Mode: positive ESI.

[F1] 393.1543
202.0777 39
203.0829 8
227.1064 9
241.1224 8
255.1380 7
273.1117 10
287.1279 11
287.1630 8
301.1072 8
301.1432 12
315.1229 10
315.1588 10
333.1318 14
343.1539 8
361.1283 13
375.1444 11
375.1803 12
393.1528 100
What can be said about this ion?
Ion C20H25O8+, likely [M+H]+ of C20H24O8; structure open. Confidence 0.85. RT = 6.5 min.
Peak assignments: m/z 227.1064 C15H15O2+ | m/z 241.1224 C16H17O2+ | m/z 255.1380 C17H19O2+ | m/z 273.1117 C16H17O4+ | m/z 287.1279 C17H19O4+ | m/z 301.1072 C17H17O5+ loss of C3H8O3 | m/z 301.1432 C18H21O4+ loss of C2H4O4 | m/z 315.1229 C18H19O5+ loss of C2H6O3 | m/z 315.1588 C19H23O4+ loss of CH2O4 | m/z 361.1283 C19H21O7+ loss of CH4O | m/z 375.1444 C20H23O7+ loss of H2O | m/z 393.1528 C20H25O8+ precursor

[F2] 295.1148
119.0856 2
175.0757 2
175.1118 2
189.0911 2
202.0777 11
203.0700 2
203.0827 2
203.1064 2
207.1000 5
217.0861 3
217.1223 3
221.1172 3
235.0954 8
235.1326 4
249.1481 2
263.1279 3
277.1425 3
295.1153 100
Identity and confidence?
Ion formula C13H20NaO6+; adduct and structure open. This ion alone may not settle the call. RT = 6.5 min

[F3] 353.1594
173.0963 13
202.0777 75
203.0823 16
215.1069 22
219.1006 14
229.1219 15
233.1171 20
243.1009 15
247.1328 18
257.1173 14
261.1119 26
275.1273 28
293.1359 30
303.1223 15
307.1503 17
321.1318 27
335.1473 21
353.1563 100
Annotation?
Losses from the precursor: C6H12O6 to 173.0963. RT = 6.5 min

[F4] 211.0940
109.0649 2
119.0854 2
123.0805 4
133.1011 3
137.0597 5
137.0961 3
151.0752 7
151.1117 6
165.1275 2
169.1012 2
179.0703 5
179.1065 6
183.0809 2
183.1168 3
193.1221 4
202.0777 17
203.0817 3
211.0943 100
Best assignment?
Ion C9H16NaO4+, likely [M+Na]+ of C9H16O4; structure open. RT = 6.6 min

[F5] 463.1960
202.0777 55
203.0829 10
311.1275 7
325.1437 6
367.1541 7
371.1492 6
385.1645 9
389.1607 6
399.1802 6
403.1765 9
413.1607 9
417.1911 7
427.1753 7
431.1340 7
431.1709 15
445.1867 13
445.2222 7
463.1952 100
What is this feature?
Ion C24H31O9+, likely [M+H]+ of C24H30O9; structure open. Confidence 0.84. RT = 6.6 min.
Peak assignments: m/z 311.1275 C19H19O4+ | m/z 325.1437 C20H21O4+ | m/z 367.1541 C22H23O5+ loss of C2H8O4 | m/z 371.1492 C21H23O6+ loss of C3H8O3 | m/z 385.1645 C22H25O6+ loss of C2H6O3 | m/z 399.1802 C23H27O6+ loss of CH2O2 + H2O | m/z 417.1911 C23H29O7+ loss of CH2O2 | m/z 427.1753 C24H27O7+ loss of 2 H2O | m/z 431.1709 C23H27O8+ loss of CH4O | m/z 445.1867 C24H29O8+ loss of H2O | m/z 463.1952 C24H31O9+ precursor

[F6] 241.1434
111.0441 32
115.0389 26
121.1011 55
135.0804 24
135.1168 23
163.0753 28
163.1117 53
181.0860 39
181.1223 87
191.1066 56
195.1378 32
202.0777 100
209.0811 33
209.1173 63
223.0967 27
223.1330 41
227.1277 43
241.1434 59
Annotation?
Ion C13H21O4+, likely [M+H]+ of C13H20O4; structure open. Confidence 0.83. RT = 6.6 min.
Peak assignments: m/z 111.0441 C6H7O2+ | m/z 115.0389 C5H7O3+ | m/z 121.1011 C9H13+ | m/z 135.0804 C9H11O+ | m/z 135.1168 C10H15+ | m/z 163.0753 C10H11O2+ loss of C3H10O2 | m/z 163.1117 C11H15O+ loss of C2H6O3 | m/z 181.0860 C10H13O3+ loss of C3H8O | m/z 181.1223 C11H17O2+ loss of C2H4O2 | m/z 191.1066 C12H15O2+ loss of CH6O2 | m/z 195.1378 C12H19O2+ loss of CH2O2 | m/z 209.1173 C12H17O3+ loss of CH4O | m/z 223.1330 C13H19O3+ loss of H2O | m/z 227.1277 C12H19O4+ loss of CH2 | m/z 241.1434 C13H21O4+ precursor

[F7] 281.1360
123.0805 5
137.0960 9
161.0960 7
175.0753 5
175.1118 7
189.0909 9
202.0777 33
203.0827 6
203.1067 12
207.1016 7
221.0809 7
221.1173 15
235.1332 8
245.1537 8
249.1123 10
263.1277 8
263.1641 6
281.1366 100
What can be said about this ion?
Ion formula C13H22NaO5+; adduct and structure open. This ion alone may not settle the call. Confidence 0.98. RT = 6.6 min.
Peak assignments: m/z 123.0805 C8H11O+ | m/z 137.0960 C9H13O+ | m/z 161.0960 C11H13O+ | m/z 175.0753 C11H11O2+ | m/z 175.1118 C12H15O+ | m/z 189.0909 C12H13O2+ loss of CH9NaO3 | m/z 203.1067 C13H15O2+ loss of H7NaO3 | m/z 207.1016 C12H15O3+ loss of CH7NaO2 | m/z 221.1173 C13H17O3+ loss of H5NaO2 | m/z 281.1366 C13H22NaO5+ precursor

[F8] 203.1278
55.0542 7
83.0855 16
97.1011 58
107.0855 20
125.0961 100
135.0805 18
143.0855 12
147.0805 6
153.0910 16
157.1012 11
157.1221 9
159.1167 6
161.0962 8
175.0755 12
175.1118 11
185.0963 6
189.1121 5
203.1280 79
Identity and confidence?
Tentatively COC(=O)CCCCCCCC(=O)O or a related isomer (C10H18O4, [M+H]+). Confidence 0.51. RT = 6.6 min.
Candidates for C10H18O4 [M+H]+, with the chance of each: COC(=O)CCCCCCCC(=O)O, p=37% | Sebacic acid, O=C(O)CCCCCCCCC(=O)O, p=9% | other, p=54%
Peak assignments: m/z 55.0542 C4H7+ | m/z 83.0855 C6H11+ | m/z 97.1011 C7H13+ | m/z 107.0855 C8H11+ loss of C2H8O4 | m/z 125.0961 C8H13O+ loss of C2H6O3 | m/z 135.0805 C9H11O+ loss of CH8O3 | m/z 153.0910 C9H13O2+ loss of CH6O2 | m/z 157.1221 C9H17O2+ loss of CH2O2 | m/z 189.1121 C9H17O4+ loss of CH2 | m/z 203.1280 C10H19O4+ precursor

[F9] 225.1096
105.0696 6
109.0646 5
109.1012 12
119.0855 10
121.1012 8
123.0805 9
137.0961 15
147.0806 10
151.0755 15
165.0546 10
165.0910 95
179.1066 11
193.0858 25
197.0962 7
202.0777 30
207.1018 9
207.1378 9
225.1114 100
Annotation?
By mass alone: 151.0755 C9H11O2+, 109.1012 C8H13+. RT = 6.6 min

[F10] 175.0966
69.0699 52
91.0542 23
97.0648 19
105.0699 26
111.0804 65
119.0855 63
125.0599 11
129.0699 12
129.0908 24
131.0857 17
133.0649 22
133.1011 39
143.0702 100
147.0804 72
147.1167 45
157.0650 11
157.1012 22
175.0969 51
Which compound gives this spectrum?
Ion formula C8H15O4+; adduct and structure open. Possibly formed in the source. RT = 6.6 min

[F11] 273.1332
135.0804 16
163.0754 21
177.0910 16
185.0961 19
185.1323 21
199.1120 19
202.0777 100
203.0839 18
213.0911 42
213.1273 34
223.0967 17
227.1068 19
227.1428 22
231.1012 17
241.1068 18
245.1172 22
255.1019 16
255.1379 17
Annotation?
Tentative composition C13H21O6+. This spectrum alone may not be enough to confirm it. RT = 6.6 min

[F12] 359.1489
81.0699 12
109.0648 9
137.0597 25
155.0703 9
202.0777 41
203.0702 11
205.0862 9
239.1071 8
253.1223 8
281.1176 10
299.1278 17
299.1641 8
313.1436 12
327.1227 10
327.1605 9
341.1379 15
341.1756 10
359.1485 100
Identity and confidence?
Ion formula C20H23O6+; adduct and structure open. Confidence 1.00. RT = 6.6 min.
Peak assignments: m/z 81.0699 C6H9+ | m/z 109.0648 C7H9O+ | m/z 137.0597 C8H9O2+ | m/z 155.0703 C8H11O3+ | m/z 205.0862 C12H13O3+ | m/z 239.1071 C16H15O2+ | m/z 253.1223 C17H17O2+ | m/z 281.1176 C18H17O3+ loss of C2H6O3 | m/z 299.1278 C18H19O4+ loss of C2H4O2 | m/z 313.1436 C19H21O4+ loss of CH2O2 | m/z 327.1227 C19H19O5+ loss of CH4O | m/z 341.1379 C20H21O5+ loss of H2O | m/z 359.1485 C20H23O6+ precursor

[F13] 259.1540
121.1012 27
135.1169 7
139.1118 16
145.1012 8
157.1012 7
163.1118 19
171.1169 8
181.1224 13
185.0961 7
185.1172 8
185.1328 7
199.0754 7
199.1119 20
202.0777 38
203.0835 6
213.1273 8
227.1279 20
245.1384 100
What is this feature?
Ion C13H23O5+, likely [M+H]+ of C13H22O5; structure open. Confidence 0.90. RT = 6.7 min.
Peak assignments: m/z 121.1012 C9H13+ | m/z 135.1169 C10H15+ | m/z 139.1118 C9H15O+ | m/z 145.1012 C11H13+ | m/z 157.1012 C12H13+ | m/z 163.1118 C11H15O+ loss of C2H8O4 | m/z 181.1224 C11H17O2+ loss of C2H6O3 | m/z 185.1172 C10H17O3+ loss of C3H6O2 | m/z 227.1279 C12H19O4+ loss of CH4O | m/z 245.1384 C12H21O5+ loss of CH2

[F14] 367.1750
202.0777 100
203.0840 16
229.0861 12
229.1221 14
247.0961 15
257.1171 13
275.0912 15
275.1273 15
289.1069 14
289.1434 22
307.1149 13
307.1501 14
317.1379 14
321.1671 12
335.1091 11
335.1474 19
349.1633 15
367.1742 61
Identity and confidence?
Ion C19H27O7+, likely [M+H]+ of C19H26O7; structure open. Confidence 0.84. RT = 6.7 min.
Peak assignments: m/z 229.1221 C15H17O2+ | m/z 247.0961 C14H15O4+ | m/z 257.1171 C16H17O3+ | m/z 275.1273 C16H19O4+ loss of C3H8O3 | m/z 289.1069 C16H17O5+ loss of C3H10O2 | m/z 289.1434 C17H21O4+ loss of C2H6O3 | m/z 317.1379 C18H21O5+ loss of CH6O2 | m/z 367.1742 C19H27O7+ precursor

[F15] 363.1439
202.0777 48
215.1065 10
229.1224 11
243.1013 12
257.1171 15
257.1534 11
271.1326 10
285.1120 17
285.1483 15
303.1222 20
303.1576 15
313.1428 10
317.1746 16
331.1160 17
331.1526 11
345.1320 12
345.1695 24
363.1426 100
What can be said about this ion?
Ion C19H23O7+, likely [M+H]+ of C19H22O7; structure open. Confidence 0.85. RT = 6.7 min.
Peak assignments: m/z 215.1065 C14H15O2+ | m/z 229.1224 C15H17O2+ | m/z 243.1013 C15H15O3+ | m/z 257.1171 C16H17O3+ | m/z 257.1534 C17H21O2+ | m/z 271.1326 C17H19O3+ loss of C2H4O4 | m/z 285.1120 C17H17O4+ loss of C2H6O3 | m/z 285.1483 C18H21O3+ loss of CH2O4 | m/z 303.1222 C17H19O5+ loss of C2H4O2 | m/z 363.1426 C19H23O7+ precursor

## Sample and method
Listed for the study as a whole: Synechococcus, environmental samples
Instrument: Orbitrap Exploris 480
Study design: An interlaboratory ring trial of LC-MS/MS on dissolved organic matter (DOM) from seawater mixed with a Synechococcus algal extract at defined proportions. The design compares sample mixes of marine DOM and algal extract, with blanks and QC mixes, to test reproducibility across laboratories.
Sample metadata: method: Pos mode, MS2, Orbitrap Exploris 480, C18; material: DOM extract with medium algal extract (15 ug)
Data set: DOM Interlab Ring Trial LCMS - Lab 26
Tags: LCMS, DOM, Algal, Interlab
